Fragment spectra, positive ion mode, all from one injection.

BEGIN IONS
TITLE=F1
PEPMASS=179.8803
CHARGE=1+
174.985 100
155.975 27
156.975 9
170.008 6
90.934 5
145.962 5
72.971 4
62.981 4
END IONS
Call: Reads as inorganic or metal-containing ion. Retention time: 517 s.

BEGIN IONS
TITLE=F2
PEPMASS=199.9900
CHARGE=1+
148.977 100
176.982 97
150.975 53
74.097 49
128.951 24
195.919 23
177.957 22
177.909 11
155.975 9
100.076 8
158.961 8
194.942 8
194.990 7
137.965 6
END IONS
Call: Reads as inorganic or metal-containing ion. Retention time: 552 s.

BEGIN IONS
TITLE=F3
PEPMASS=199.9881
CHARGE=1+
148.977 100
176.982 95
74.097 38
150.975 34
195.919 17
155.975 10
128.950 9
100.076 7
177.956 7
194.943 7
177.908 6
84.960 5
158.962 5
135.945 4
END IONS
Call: Reads as inorganic or metal-containing ion. Retention time: 522 s.

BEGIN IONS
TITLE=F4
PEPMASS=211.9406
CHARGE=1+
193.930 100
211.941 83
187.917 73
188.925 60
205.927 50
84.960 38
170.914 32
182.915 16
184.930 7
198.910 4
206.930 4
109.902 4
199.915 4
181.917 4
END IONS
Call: Reads as inorganic or metal-containing ion. Retention time: 541 s.

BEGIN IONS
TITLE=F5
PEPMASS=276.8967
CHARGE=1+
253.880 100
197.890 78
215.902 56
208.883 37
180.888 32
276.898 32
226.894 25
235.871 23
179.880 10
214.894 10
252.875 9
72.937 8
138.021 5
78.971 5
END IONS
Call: Reads as inorganic or metal-containing ion. Retention time: 587 s.

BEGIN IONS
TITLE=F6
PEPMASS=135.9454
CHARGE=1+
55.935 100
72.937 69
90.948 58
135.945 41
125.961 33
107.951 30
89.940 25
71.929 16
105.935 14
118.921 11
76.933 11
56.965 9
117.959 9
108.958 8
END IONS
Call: Reads as inorganic or metal-containing ion. Retention time: 559 s.

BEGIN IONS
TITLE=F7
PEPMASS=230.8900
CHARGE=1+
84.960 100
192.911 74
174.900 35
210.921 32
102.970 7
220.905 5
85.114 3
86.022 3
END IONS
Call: Reads as inorganic or metal-containing ion. Retention time: 517 s.

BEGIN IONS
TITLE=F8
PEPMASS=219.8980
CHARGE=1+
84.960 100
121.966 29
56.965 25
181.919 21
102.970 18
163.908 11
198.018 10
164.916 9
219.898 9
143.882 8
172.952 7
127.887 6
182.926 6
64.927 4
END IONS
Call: Reads as inorganic or metal-containing ion. Retention time: 520 s.

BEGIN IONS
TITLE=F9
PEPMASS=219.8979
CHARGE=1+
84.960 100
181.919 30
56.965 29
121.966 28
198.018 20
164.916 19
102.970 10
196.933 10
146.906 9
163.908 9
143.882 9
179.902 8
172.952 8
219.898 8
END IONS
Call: Reads as inorganic or metal-containing ion. Retention time: 550 s.

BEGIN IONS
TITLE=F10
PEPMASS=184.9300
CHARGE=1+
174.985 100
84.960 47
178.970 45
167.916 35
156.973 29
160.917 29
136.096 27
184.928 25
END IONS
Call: Reads as inorganic or metal-containing ion. Retention time: 532 s.

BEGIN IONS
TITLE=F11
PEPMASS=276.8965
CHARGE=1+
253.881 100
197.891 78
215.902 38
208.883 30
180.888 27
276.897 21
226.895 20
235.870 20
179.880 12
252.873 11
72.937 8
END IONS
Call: Reads as inorganic or metal-containing ion. Retention time: 556 s.

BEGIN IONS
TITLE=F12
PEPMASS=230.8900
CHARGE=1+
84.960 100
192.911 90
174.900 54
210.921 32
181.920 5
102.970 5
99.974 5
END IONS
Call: Reads as inorganic or metal-containing ion. Retention time: 547 s.

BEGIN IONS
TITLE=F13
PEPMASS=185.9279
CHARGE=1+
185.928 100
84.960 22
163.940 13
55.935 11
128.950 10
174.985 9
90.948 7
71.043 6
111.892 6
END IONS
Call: Reads as inorganic or metal-containing ion. Retention time: 541 s.

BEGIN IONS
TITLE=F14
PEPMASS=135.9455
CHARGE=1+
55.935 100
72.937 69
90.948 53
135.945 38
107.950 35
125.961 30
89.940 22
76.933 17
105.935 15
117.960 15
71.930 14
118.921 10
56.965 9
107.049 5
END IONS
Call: Reads as inorganic or metal-containing ion. Retention time: 589 s.

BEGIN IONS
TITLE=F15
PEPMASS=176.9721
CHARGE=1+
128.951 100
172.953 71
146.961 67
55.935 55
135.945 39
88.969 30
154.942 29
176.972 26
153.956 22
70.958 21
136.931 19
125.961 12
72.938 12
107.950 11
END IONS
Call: Likely iron adduct ion: FeC4H6N2ONa+. Retention time: 523 s.

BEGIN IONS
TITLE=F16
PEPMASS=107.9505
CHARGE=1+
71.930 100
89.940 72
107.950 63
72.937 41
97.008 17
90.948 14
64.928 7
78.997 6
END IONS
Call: Reads as inorganic or metal-containing ion. Retention time: 543 s.

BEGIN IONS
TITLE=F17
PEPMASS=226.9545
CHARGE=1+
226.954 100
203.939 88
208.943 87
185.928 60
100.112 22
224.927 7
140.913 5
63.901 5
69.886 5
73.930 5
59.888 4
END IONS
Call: Reads as inorganic or metal-containing ion. Retention time: 521 s.

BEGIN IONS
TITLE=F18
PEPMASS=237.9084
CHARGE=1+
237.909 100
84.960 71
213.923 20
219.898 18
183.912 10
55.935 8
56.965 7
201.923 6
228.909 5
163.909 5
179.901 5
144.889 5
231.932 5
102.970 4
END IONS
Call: Reads as inorganic or metal-containing ion. Retention time: 546 s.

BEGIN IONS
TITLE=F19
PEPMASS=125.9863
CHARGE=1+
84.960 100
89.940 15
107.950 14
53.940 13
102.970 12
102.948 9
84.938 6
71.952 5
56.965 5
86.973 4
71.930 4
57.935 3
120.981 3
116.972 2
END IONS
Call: Reads as inorganic or metal-containing ion. Retention time: 540 s.

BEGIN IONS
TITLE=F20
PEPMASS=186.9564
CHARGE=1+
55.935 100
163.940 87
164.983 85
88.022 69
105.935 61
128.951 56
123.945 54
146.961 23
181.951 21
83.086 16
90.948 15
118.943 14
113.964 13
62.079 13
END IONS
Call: Reads as inorganic or metal-containing ion. Retention time: 551 s.

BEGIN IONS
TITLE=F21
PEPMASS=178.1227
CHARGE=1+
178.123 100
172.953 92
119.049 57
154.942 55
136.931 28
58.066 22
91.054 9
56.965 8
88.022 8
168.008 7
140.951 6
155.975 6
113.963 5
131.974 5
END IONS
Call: Ion formula probably C11H16NO+. Retention time: 583 s.

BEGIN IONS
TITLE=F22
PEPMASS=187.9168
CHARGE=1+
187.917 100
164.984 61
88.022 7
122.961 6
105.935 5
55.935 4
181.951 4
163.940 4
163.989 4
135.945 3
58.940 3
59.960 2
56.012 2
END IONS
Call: Reads as inorganic or metal-containing ion. Retention time: 540 s.

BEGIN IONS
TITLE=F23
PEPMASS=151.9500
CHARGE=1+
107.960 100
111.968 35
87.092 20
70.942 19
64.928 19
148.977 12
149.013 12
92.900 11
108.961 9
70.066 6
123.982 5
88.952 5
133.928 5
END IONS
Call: Reads as inorganic or metal-containing ion. Retention time: 558 s.

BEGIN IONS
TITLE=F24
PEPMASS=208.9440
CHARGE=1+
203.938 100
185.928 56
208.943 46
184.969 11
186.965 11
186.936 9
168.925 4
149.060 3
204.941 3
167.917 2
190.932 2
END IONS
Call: Reads as inorganic or metal-containing ion. Retention time: 542 s.

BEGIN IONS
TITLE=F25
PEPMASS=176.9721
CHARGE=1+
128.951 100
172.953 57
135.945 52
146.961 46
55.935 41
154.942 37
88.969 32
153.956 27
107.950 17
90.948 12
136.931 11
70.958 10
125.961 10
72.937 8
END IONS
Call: Likely iron adduct ion: FeC4H6N2ONa+. Retention time: 554 s.

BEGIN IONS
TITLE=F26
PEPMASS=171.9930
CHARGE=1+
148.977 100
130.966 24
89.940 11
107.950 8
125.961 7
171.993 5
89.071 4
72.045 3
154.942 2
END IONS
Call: Reads as inorganic or metal-containing ion. Retention time: 568 s.

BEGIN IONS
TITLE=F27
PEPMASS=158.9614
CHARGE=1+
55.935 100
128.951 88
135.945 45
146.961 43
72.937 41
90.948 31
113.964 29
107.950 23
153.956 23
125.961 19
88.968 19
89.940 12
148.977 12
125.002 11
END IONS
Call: Reads as inorganic or metal-containing ion. Retention time: 548 s.

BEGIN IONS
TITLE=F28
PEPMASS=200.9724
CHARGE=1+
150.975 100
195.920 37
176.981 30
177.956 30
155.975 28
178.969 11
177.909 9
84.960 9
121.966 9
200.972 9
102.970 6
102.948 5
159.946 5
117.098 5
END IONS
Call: Reads as inorganic or metal-containing ion. Retention time: 567 s.

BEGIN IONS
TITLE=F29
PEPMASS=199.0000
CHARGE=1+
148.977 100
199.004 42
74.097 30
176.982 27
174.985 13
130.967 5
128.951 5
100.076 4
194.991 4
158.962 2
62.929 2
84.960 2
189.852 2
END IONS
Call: Reads as inorganic or metal-containing ion. Retention time: 542 s.

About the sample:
Instrument: Q Exactive
Run type: blank
Project: ABX 3D Mouse Plates 22-28
Keywords: 3DMouse
